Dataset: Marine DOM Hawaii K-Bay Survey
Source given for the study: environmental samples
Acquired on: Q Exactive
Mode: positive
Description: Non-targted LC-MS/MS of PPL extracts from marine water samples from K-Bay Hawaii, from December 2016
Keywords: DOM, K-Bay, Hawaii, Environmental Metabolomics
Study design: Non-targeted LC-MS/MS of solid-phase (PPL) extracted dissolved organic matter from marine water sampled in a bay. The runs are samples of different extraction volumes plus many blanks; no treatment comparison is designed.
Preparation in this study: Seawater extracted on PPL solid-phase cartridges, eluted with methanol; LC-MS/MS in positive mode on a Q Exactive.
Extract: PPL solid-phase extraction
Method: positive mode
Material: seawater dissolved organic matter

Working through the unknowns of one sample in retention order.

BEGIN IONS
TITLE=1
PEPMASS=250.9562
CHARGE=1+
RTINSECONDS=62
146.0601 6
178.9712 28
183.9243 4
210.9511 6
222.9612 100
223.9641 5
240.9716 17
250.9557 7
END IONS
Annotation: Likely inorganic or metal-containing ion. Estimated probability 0.80.

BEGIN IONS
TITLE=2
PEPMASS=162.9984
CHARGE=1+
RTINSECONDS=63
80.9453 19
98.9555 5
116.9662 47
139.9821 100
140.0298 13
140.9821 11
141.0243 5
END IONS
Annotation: Likely inorganic or metal-containing ion. Estimated probability 0.80.

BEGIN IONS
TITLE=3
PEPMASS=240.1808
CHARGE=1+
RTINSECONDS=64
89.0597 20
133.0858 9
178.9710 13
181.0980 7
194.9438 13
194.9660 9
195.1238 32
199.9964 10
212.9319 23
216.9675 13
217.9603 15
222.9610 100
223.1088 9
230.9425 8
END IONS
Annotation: The ion is C10H26NO5+. A better scan would help confirm this. Much of the strong signal is not assigned to this ion.
